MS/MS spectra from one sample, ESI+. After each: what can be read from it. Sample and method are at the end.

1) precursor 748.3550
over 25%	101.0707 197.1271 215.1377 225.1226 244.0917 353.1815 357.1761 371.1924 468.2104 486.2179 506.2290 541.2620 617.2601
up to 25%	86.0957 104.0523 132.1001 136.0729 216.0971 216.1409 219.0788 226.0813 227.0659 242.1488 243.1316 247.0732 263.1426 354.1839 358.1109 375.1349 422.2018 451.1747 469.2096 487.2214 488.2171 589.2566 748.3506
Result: Fragments with one fitting formula: 101.0707 C4H9N2O+, 86.0957 C5H12N+. Commonly read as 86.0957 (leucine or isoleucine immonium), though other structures fit. Ranked ion formulas (unconfirmed): C40H54N5O5S2+, score 0.18. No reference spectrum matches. Observed at 3.5 min.

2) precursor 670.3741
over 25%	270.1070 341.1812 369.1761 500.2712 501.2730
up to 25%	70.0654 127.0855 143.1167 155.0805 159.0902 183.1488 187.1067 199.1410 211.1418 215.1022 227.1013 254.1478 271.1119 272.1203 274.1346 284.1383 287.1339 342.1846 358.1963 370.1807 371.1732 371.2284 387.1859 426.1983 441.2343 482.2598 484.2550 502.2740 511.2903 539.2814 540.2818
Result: Fragments with one fitting formula: 159.0902 C10H11N2+, 70.0654 C4H8N+. No formula scored well. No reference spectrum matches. Observed at 3.5 min.

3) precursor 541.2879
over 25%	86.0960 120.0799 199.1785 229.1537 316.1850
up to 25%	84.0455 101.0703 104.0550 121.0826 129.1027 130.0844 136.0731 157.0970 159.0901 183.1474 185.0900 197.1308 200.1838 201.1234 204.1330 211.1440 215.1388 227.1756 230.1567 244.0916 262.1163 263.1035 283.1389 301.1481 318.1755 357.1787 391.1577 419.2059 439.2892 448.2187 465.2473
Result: Fragments with one fitting formula: 159.0901 C10H11N2+, 101.0703 C4H9N2O+, 86.0960 C5H12N+. Commonly read as 86.0960 (leucine or isoleucine immonium), though other structures fit. No formula scored well. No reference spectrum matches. Observed at 3.6 min.

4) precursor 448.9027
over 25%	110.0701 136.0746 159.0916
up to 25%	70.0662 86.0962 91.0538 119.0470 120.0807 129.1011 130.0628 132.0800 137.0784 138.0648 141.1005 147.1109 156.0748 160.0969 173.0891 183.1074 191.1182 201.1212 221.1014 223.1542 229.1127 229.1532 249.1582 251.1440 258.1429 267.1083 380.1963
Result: Fragments with one fitting formula: 156.0748 C6H10N3O2+, 110.0701 C5H8N3+, 91.0538 C7H7+, 86.0962 C5H12N+. Commonly read as 110.0701 (histidine immonium), 86.0962 (leucine or isoleucine immonium), though other structures fit. No formula scored well. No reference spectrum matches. Observed at 3.6 min.

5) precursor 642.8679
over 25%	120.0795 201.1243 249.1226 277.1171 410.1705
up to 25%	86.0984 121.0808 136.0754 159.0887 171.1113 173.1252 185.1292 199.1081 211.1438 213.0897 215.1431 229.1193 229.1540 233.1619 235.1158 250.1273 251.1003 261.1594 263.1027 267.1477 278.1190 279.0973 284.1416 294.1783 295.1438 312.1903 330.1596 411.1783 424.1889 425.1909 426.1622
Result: Fragments with one fitting formula: 136.0754 C8H10NO+. No formula scored well. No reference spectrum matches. Observed at 3.7 min.

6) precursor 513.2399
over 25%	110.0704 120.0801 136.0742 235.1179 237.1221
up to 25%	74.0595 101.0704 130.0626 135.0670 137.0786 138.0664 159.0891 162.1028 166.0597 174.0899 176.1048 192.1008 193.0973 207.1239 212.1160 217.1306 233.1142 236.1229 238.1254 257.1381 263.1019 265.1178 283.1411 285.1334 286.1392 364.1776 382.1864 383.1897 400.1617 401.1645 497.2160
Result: Fragments with one fitting formula: 110.0704 C5H8N3+, 101.0704 C4H9N2O+. Commonly read as 110.0704 (histidine immonium), though other structures fit. No formula scored well. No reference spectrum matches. Observed at 3.7 min.

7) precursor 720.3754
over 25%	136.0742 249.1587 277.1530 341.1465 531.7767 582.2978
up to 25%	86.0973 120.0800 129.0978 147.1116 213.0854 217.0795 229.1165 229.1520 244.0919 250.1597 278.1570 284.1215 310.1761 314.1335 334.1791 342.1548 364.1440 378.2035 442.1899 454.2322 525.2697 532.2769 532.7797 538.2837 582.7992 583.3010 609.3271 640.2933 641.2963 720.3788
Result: Fragments with one fitting formula: 147.1116 C6H15N2O2+. No formula scored well. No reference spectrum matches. Observed at 3.7 min.

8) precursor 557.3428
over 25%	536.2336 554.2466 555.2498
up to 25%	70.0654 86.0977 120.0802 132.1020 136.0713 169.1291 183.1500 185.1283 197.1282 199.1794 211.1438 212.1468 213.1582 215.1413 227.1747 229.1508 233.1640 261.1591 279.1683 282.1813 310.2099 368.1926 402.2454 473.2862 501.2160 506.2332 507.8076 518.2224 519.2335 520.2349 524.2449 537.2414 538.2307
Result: Fragments with one fitting formula: 70.0654 C4H8N+. No formula scored well. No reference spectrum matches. Observed at 4.0 min.

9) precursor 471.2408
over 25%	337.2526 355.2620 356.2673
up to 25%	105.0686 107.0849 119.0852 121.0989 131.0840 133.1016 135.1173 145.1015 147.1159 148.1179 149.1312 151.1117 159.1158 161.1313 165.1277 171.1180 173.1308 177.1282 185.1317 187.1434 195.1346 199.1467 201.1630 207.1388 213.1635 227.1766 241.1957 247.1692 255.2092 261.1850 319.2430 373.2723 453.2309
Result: Ion formula probably C24H39O7S+. Confidence 0.78. Observed at 4.4 min.
Peak assignments: 105.0686 = C8H9+; 107.0849 = C8H11+; 119.0852 = C9H11+; 131.0840 = C10H11+; 147.1159 = C11H15+; 149.1312 = C11H17+; 151.1117 = C10H15O+; 159.1158 = C12H15+; 161.1313 = C12H17+; 173.1308 = C13H17+; 185.1317 = C14H17+; 199.1467 = C15H19+; 201.1630 = C15H21+; 207.1388 = C10H23O2S+; 213.1635 = C16H21+; 241.1957 = C15H29S+; 255.2092 = C19H27+; 319.2430 = C21H35S+; 337.2526 = C21H37OS+; 373.2723 = C24H37O3+

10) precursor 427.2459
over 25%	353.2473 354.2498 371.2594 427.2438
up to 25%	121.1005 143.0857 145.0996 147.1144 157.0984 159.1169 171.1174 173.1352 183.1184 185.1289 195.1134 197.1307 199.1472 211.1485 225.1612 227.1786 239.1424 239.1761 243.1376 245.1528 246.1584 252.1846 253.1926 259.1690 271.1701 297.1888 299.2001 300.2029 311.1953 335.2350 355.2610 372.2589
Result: Ion formula C24H36NaO5+; adduct and structure open. This ion alone may not settle the call. Observed at 4.7 min.

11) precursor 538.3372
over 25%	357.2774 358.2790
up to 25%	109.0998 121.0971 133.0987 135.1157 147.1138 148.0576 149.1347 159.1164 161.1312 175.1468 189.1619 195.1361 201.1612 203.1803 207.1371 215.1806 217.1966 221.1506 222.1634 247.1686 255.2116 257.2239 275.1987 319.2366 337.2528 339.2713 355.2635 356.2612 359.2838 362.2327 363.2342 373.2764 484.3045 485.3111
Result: Ion formula C29H48NO8+; adduct and structure open. This scan alone may not settle the call. Confidence 0.97. Observed at 4.7 min.
Peak assignments: 109.0998 = C8H13+; 135.1157 = C10H15+; 159.1164 = C12H15+; 161.1312 = C12H17+; 175.1468 = C13H19+; 189.1619 = C14H21+; 195.1361 = C12H19O2+; 207.1371 = C13H19O2+; 247.1686 = C16H23O2+; 257.2239 = C19H29+; 275.1987 = C18H27O2+; 357.2774 = C24H37O2+; 363.2342 = C18H35O7+; 484.3045 = C29H42NO5+

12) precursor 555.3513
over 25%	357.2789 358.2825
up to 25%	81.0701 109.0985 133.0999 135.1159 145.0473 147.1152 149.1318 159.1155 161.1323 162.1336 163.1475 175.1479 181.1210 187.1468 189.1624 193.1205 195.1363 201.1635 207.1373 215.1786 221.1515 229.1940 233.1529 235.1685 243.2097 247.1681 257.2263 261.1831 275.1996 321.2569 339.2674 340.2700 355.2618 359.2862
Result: Ion formula C30H51O9+; adduct and structure open. Observed at 4.7 min.

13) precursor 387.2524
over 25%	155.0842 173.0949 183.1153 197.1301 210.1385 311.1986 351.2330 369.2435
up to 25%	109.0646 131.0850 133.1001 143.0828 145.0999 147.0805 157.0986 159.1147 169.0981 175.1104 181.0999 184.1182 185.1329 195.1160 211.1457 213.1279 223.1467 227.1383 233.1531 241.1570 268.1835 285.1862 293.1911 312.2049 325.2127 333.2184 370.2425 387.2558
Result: Ion formula C24H35O4+; adduct and structure open. Confidence 1.00. Observed at 5.3 min.
Peak assignments: 109.0646 = C7H9O+; 131.0850 = C10H11+; 133.1001 = C10H13+; 145.0999 = C11H13+; 147.0805 = C10H11O+; 155.0842 = C12H11+; 173.0949 = C12H13O+; 175.1104 = C12H15O+; 181.0999 = C14H13+; 183.1153 = C14H15+; 195.1160 = C15H15+; 197.1301 = C15H17+; 210.1385 = C16H18+•; 211.1457 = C16H19+; 223.1467 = C17H19+; 233.1531 = C15H21O2+; 241.1570 = C17H21O+; 311.1986 = C21H27O2+; 325.2127 = C22H29O2+; 333.2184 = C24H29O+
Ranked candidates: 0.30 12alpha-hydroxy-3-oxochola-4,6-dien-24-oate, CC(CCC(=O)O)C1CCC2C3C=CC4=CC(=O)CCC4(C)C3CC(O)C12C as [M+H]+; 0.05 7alpha,12alpha-dihydroxy-3-oxochol-4-en-24-oate, CC(CCC(=O)O)C1CCC2C3C(O)CC4=CC(=O)CCC4(C)C3CC(O)C12C as [M+H-H2O]+; 0.65 something else

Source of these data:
Species: Mus musculus
Acquired on: impact
Method: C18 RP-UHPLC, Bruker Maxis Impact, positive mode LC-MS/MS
Keywords: GNPS, Metabolomics, mus musculus
